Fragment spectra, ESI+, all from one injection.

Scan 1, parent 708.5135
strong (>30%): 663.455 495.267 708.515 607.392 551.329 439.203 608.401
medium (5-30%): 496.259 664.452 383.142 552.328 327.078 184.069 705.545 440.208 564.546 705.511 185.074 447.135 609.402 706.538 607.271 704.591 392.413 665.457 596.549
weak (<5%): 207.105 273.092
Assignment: Mass differences fit C2H7N to 663.455. Ranked ion formulas (unconfirmed): C37H75NO9P+ 0.46. Elutes at 13.9 min.

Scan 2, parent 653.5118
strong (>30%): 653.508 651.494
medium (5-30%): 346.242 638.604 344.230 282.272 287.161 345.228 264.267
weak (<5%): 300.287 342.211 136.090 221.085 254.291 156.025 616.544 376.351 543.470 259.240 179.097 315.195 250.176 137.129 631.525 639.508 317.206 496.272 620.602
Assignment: Ion formula probably C40H70NaO5+. Another ion of the same compound would help confirm this. Elutes at 13.7 min.

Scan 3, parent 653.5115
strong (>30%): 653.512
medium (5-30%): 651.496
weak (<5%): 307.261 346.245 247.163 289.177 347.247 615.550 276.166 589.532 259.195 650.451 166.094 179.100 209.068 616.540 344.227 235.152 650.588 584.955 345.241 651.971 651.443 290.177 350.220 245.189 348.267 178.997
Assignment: Ion formula probably C40H70NaO5+. Another ion of the same compound would help confirm this. Elutes at 13.9 min.

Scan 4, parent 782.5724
strong (>30%): 184.073 782.565 [C44H81NO8P+ (precursor)]
medium (5-30%): 723.502 780.525 146.974 577.513 [C37H69O4+] 578.523 124.999 [C2H6O4P+] 101.067 185.071 779.628 599.507 653.547 600.487 292.234 455.274 [C21H44O8P+] 650.972 526.321 [C28H49NO6P+] 611.451 101.110 210.040
weak (<5%): 164.993 [C4H6O5P+] 186.072 320.235 374.157 482.282 [C22H45NO8P+] 639.525 467.244
Assignment: Likely the lipid PC 36:4 (C44H80NO8P, [M+H]+). A better scan would help confirm this. Elutes at 13.8 min.

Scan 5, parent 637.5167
strong (>30%): 637.516 [C40H70NaO4+ (precursor)]
medium (5-30%): 330.253 635.525 634.535 331.260
weak (<5%): 227.217 529.493 633.377 215.137 [C13H20NaO+] 330.209 261.210 201.090 [C13H13O2+] 499.449 [C34H59O2+] 324.311 617.559 123.114 634.404 129.048 163.147 [C12H19+] 180.175 488.409 231.213 239.095 593.262 634.593 417.399 [C27H54NaO+] 563.494 195.199
Assignment: Ion formula probably C40H70NaO4+. Another ion of the same compound would help confirm this. Elutes at 13.7 min.

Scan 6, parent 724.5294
strong (>30%): 724.528 [C41H75NO7P+ (precursor)] 361.273 364.257
medium (5-30%): 584.515 279.265 [C19H35O+] 583.509 362.282 [C26H36N+] 365.260 542.489 [C36H64NO2+] 484.283 585.515 339.285 [C21H39O3+] 269.225 [C20H29+] 97.062 119.082 485.289 135.115 [C10H15+]
weak (<5%): 721.548 284.293 [C18H38NO+] 267.282 363.269 186.076 [C8H12NO4+] 366.263 121.956 124.121 330.278 [C22H36NO+] 486.290 [C25H45NO6P+] 203.174
Assignment: Likely the lipid PE O-36:5 (C41H74NO7P, [M+H]+). Elutes at 13.7 min.

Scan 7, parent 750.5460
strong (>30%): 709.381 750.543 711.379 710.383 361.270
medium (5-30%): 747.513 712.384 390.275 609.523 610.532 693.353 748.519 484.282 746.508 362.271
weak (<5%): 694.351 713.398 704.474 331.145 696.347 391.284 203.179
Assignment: Ion formula C43H77NO7P+; adduct and structure open. Some main peaks are unassigned, so the spectrum may be mixed. Elutes at 13.9 min.

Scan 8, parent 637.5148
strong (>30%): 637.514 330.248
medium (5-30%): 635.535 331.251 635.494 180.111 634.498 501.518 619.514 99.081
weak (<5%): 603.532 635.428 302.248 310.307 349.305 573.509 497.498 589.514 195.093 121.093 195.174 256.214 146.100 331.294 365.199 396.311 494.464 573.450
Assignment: Ion formula probably C40H70NaO4+. Another ion of the same compound would help confirm this. Elutes at 13.7 min.

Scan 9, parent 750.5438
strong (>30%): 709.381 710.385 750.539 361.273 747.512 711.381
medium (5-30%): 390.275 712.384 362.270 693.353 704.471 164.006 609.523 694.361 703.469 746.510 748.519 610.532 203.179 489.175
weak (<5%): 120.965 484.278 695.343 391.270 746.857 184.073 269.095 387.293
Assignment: Ion formula C43H77NO7P+; adduct and structure open. A better scan would help confirm this. Some main peaks are unassigned, so the spectrum may be mixed. Elutes at 13.9 min.

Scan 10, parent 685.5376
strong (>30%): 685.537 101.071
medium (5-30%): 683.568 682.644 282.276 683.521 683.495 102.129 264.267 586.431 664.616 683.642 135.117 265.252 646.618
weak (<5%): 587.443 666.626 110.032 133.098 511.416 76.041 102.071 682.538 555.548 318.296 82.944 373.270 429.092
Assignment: Small ions: 135.117 C10H15+, 101.071 C4H9N2O+. Elutes at 13.8 min.

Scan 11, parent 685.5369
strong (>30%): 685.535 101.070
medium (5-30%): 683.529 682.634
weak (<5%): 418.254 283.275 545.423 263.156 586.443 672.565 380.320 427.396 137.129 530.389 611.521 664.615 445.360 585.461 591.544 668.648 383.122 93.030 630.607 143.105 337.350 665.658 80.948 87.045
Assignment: Small ions: 101.070 C4H9N2O+. Elutes at 13.8 min.

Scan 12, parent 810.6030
strong (>30%): 184.071 [C5H15NO4P+]
medium (5-30%): 810.602 [C46H85NO8P+ (precursor)] 185.075
weak (<5%): 807.557 125.002
Assignment: Ion C46H85NO8P+, likely [M+H]+ of C46H84NO8P; structure open. Elutes at 13.8 min.

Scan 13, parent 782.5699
strong (>30%): 184.071 [C5H15NO4P+] 782.570 [C44H81NO8P+ (precursor)]
medium (5-30%): 723.492 [C41H72O8P+] 146.980 599.501 [C39H67O4+] 185.075 124.091 102.126 [C6H16N+] 124.995 723.537 101.071 165.000 467.264 663.440 779.493 780.517 441.242 350.216 496.300 [C23H47NO8P+] 780.794
weak (<5%): 392.149 780.866 291.078 177.088 [C11H13O2+] 205.007 [C3H10O8P+] 263.235 [C18H31O+] 193.059 86.096 [C5H12N+]
Assignment: Likely the lipid PC 36:4 (C44H80NO8P, [M+H]+). A better scan would help confirm this. Elutes at 13.9 min.

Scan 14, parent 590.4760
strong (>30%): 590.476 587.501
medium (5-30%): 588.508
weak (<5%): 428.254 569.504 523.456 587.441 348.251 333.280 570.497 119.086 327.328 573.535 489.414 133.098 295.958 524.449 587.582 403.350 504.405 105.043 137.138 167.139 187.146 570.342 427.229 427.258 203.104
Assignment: Ion formula C34H65NNaO5+; adduct and structure open. Another ion of the same compound would help confirm this. Elutes at 13.7 min.

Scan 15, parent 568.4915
strong (>30%): 326.267 [C19H36NO3+]
medium (5-30%): 344.277 [C19H38NO4+] 251.236 [C17H31O+] 327.269 233.223 [C17H29+] 345.283 76.039 [C2H6NO2+] 565.436 121.099 [C9H13+] 282.278 [C18H36NO+] 328.275
weak (<5%): 97.098 151.142 95.087 224.986 493.467 301.303 243.964 565.552
Assignment: [M+H]+ of C34H65NO5; a weak lead is CC(C)CCCCCCCCCCCC(=O)OC(CCCCCCCCCCCC(C)C)CC(=O)NCC(=O)O or something close to it. Likely class: Carboxylic acids and derivatives. Elutes at 13.7 min.
Candidates for C34H65NO5 [M+H]+, with the chance of each: CC(C)CCCCCCCCCCCC(=O)OC(CCCCCCCCCCCC(C)C)CC(=O)NCC(=O)O: 54%; CCCCCCCCCCCCCCC(CC(=O)NCC(=O)O)OC(=O)CCCCCCCCCCCC(C)C: 5%; none of these: 41%

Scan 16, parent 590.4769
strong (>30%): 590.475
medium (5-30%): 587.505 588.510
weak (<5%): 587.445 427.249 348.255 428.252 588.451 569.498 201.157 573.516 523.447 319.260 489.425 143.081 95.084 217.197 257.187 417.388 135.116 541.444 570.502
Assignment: Ion formula probably C34H65NNaO5+. A better scan would help confirm this. Elutes at 13.7 min.

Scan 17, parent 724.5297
strong (>30%): 361.272 724.525 [C41H75NO7P+ (precursor)] 364.263
medium (5-30%): 279.265 [C19H35O+] 584.509 [C35H71NO3P+] 721.493 266.282 [C18H36N+] 685.436 666.473 [C38H69NO6P+] 97.062 121.098 81.071 362.270 583.515 [C36H72O3P+] 363.275 203.176 [C15H23+] 721.563 147.113 95.085 [C7H11+] 542.464 679.479 706.523 438.293 [C21H45NO6P+] 400.456 80.976 125.133 484.274 [C25H43NO6P+] 83.083
Assignment: Likely the lipid PE O-36:5 (C41H74NO7P, [M+H]+). Elutes at 13.6 min.

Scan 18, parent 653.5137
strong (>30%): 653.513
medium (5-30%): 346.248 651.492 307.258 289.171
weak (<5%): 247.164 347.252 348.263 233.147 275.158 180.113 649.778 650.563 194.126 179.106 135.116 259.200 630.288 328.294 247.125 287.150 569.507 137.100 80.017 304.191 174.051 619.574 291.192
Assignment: Small ions: 135.116 C10H15+. Elutes at 13.9 min.

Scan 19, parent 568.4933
strong (>30%): 326.269 [C19H36NO3+] 568.490 [C34H66NO5+ (precursor)] 344.280
medium (5-30%): 251.233 [C17H31O+] 121.102 327.271 76.041 233.225 [C17H29+] 345.276 97.101 [C7H13+] 111.111 252.236 565.420 123.114 95.085 [C7H11+] 280.232 566.418 112.077
weak (<5%): 137.134 307.198 164.148 164.926 193.160 328.255 527.467 233.178 565.325 153.161
Assignment: [M+H]+ of C34H65NO5; a weak lead is NAGly 15:0/17:0, CCCCCCCCCCCCCCC(=O)OC(CCCCCCCC)CCCCCCCC(=O)NCC(=O)O or something close to it. A better scan would help confirm this. Elutes at 13.7 min.
Candidates for C34H65NO5 [M+H]+, with the chance of each: CC(C)CCCCCCCCCCCC(=O)OC(CCCCCCCCCCCC(C)C)CC(=O)NCC(=O)O: 7%; NAGly 15:0/17:0, CCCCCCCCCCCCCCC(=O)OC(CCCCCCCC)CCCCCCCC(=O)NCC(=O)O: 6%; CCCCCCCCCCCCCCC(CC(=O)NCC(=O)O)OC(=O)CCCCCCCCCCCC(C)C: 6%; 2-(8-hexadecanoyloxyhexadecanoylamino)acetic acid, CCCCCCCCCCCCCCCC(=O)OC(CCCCCCCC)CCCCCCC(=O)NCC(=O)O: 5%; 2-(7-docosanoyloxydecanoylamino)acetic acid, CCCCCCCCCCCCCCCCCCCCCC(=O)OC(CCC)CCCCCC(=O)NCC(=O)O: 4%; none of these: 72%

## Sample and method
Organism: Mus musculus
Instrument: maXis
Material: feces
Strain: C57Bl/6
Extract: ethanol-water (9:1)
Health: obese only
Method: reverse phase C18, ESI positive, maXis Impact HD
Time: 6 months
Treatment: high-fat diet
Genotype: wild type
Antibiotics: none
Data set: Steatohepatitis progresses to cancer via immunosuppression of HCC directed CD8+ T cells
